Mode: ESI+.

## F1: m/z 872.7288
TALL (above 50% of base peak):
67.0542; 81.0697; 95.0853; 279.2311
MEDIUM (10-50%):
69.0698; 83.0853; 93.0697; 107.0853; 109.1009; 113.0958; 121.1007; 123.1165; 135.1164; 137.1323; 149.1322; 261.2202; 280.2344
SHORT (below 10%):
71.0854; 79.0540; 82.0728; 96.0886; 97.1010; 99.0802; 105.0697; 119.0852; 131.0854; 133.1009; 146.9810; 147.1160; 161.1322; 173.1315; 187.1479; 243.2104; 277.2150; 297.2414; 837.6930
Low-mass fragments fit 173.1315 C13H17+, 161.1322 C12H17+, 149.1322 C11H17+, 147.1160 C11H15+, 137.1323 C10H17+, 135.1164 C10H15+, 133.1009 C10H13+, 131.0854 C10H11+, 123.1165 C9H15+, 121.1007 C9H13+, 119.0852 C9H11+, 113.0958 C7H13O+, 109.1009 C8H13+, 107.0853 C8H11+, 105.0697 C8H9+, 99.0802 C6H11O+, 97.1010 C7H13+, 95.0853 C7H11+, 93.0697 C7H9+, 83.0853 C6H11+, 81.0697 C6H9+, 79.0540 C6H7+, 71.0854 C5H11+, 69.0698 C5H9+, 67.0542 C5H7+. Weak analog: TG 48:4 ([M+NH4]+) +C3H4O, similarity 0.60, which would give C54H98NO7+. RT 576 s.

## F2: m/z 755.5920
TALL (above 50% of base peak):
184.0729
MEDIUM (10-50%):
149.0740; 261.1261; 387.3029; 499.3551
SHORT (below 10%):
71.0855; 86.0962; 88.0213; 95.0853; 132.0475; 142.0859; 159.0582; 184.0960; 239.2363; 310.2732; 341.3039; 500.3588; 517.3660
Low-mass fragments fit 142.0859 C7H12NO2+, 95.0853 C7H11+, 86.0962 C5H12N+. RT 583 s.

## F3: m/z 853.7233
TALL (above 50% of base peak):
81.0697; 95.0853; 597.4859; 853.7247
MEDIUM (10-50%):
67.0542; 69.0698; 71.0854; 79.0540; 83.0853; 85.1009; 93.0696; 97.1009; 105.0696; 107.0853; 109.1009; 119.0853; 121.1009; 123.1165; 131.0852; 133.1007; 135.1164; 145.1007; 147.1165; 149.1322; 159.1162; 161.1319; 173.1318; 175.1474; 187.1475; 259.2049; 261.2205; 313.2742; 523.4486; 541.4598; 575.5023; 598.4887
C53H98NaO6+; most likely C53H98O6 as [M+Na]+. No structure assigned. Class: Glycerolipids. (p = 0.71). RT 722 s.
Peak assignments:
  67.0542 C5H7+
  69.0698 C5H9+
  71.0854 C5H11+
  79.0540 C6H7+
  81.0697 C6H9+
  83.0853 C6H11+
  85.1009 C6H13+
  93.0696 C7H9+
  95.0853 C7H11+
  97.1009 C7H13+
  105.0696 C8H9+
  107.0853 C8H11+
  109.1009 C8H13+
  119.0853 C9H11+
  121.1009 C9H13+
  123.1165 C9H15+
  131.0852 C10H11+
  133.1007 C10H13+
  135.1164 C10H15+
  145.1007 C11H13+
  147.1165 C11H15+
  149.1322 C11H17+
  159.1162 C12H15+
  161.1319 C12H17+
  173.1318 C13H17+
  175.1474 C13H19+
  187.1475 C14H19+
  259.2049 C18H27O+
  261.2205 C18H29O+
  523.4486 C34H60NaO2+
  541.4598 C36H61O3+
  575.5023 C37H67O4+
  853.7247 C53H98NaO6+ (precursor)

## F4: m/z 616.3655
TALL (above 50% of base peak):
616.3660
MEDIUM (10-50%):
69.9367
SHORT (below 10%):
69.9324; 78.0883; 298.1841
Ion formula C30H51N5NaO7+; adduct and structure open. This ion alone may not settle the call. RT 749 s.

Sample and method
Organism or sample type: Alternaria
Acquired on: Q Exactive
Preparation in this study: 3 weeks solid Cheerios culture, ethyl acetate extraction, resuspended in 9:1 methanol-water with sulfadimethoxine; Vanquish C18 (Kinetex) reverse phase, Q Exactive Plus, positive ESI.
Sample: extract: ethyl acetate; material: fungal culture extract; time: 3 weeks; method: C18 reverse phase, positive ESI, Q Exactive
Data set: Chemical and Genetic Fungal Diversity
Accession: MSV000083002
